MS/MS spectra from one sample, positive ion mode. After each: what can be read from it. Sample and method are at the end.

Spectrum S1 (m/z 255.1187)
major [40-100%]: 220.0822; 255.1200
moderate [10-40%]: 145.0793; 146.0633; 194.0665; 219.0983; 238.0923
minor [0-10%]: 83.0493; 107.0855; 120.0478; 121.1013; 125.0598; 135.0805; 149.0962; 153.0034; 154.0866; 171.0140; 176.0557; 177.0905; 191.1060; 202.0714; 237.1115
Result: Neutral losses: NH3 to 238.0923, H2O + NH3 to 220.0822, 2 H2O to 219.0983. Formula: undetermined. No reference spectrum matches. It comes off at 0.9 min.

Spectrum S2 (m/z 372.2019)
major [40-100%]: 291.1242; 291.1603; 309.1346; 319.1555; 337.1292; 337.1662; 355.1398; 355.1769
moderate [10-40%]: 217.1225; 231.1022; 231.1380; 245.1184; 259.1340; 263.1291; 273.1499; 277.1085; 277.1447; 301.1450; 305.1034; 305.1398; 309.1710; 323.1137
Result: Likely formula C18H26O7 ([M+NH4]+, ion C18H30NO7+). It comes off at 6.2 min.

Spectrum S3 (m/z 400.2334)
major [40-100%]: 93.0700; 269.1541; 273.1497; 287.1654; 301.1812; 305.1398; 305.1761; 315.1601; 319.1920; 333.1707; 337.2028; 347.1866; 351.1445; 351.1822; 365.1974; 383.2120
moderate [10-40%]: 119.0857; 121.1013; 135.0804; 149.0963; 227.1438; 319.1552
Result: Likely formula C20H30O7 ([M+NH4]+, ion C20H34NO7+). Confidence 0.99. It comes off at 8.5 min.
Peak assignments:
  93.0700 C7H9+
  119.0857 C9H11+
  121.1013 C9H13+
  135.0804 C9H11O+
  149.0963 C10H13O+
  269.1541 C18H21O2+ loss of C2H13NO5
  273.1497 C17H21O3+ loss of C3H13NO4
  287.1654 C18H23O3+ loss of C2H11NO4
  315.1601 C19H23O4+ loss of CH11NO3
  319.1552 C18H23O5+ loss of C2H11NO2
  333.1707 C19H25O5+ loss of CH9NO2
  347.1866 C20H27O5+ loss of 2 H2O + NH3

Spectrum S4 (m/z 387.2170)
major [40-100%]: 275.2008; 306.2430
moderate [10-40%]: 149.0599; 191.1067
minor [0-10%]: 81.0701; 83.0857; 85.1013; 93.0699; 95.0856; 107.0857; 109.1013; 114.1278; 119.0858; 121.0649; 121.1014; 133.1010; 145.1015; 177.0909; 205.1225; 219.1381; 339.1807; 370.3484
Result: Tentative composition C23H31O5+. Confidence 0.85. It comes off at 9.7 min.
Peak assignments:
  83.0857 C6H11+
  85.1013 C6H13+
  149.0599 C9H9O2+
  191.1067 C12H15O2+ loss of C11H16O3
  205.1225 C13H17O2+ loss of C10H14O3
  275.2008 C18H27O2+ loss of C5H4O3

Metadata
Source given for the study: environmental samples
MS platform: Q Exactive
Preparation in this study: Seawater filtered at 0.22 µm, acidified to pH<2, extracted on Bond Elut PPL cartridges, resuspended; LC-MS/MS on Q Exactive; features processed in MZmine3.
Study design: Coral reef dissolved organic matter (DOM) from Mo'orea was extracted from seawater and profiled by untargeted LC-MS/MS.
Material: seawater DOM (PPL extract)
Setting: coral reef, Mo'orea
Method: Q Exactive LC-MS/MS, PPL extract
Title: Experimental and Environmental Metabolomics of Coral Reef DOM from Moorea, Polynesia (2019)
